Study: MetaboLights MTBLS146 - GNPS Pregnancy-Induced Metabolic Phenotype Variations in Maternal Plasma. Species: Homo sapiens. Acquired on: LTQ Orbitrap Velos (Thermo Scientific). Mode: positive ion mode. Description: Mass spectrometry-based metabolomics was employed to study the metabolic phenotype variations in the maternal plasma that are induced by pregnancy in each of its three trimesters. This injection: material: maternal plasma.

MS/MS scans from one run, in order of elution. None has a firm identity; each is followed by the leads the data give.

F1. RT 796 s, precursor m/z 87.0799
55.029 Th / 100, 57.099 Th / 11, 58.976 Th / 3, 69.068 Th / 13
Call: The ion is C5H11O+. This scan alone may not settle the call. Some main peaks are unassigned, so the spectrum may be mixed.

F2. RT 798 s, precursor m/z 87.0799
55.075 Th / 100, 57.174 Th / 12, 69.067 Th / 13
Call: The ion is C5H11O+. This scan alone may not settle the call. Some main peaks are unassigned, so the spectrum may be mixed.

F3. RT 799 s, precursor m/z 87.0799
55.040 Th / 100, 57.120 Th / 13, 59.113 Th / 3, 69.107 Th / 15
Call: Ion formula probably C5H11O+. This scan alone may not settle the call. Some main peaks are unassigned, so the spectrum may be mixed.

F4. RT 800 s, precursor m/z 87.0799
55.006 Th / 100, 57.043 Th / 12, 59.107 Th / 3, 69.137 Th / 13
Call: Ion formula probably C5H11O+. This scan alone may not settle the call. Some main peaks are unassigned, so the spectrum may be mixed.

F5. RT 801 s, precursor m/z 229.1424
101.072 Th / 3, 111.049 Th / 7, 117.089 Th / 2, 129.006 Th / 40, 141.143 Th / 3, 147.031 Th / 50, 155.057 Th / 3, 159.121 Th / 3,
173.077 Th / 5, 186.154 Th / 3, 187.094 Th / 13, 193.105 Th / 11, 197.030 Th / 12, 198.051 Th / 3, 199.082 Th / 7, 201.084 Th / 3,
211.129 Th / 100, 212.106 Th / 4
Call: Ion formula probably C12H21O4+. This scan alone may not settle the call. Some main peaks are unassigned, so the spectrum may be mixed.

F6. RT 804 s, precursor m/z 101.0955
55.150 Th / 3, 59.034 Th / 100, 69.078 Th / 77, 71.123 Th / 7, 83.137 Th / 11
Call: The ion is C6H13O+. This scan alone may not settle the call. Some main peaks are unassigned, so the spectrum may be mixed.

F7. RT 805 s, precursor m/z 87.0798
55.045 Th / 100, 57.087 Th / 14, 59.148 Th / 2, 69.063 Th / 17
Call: Ion formula probably C5H11O+. This scan alone may not settle the call. Some main peaks are unassigned, so the spectrum may be mixed.

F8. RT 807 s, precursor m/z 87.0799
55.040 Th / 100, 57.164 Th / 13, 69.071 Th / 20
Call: Ion formula probably C5H11O+. This scan alone may not settle the call. Some main peaks are unassigned, so the spectrum may be mixed.
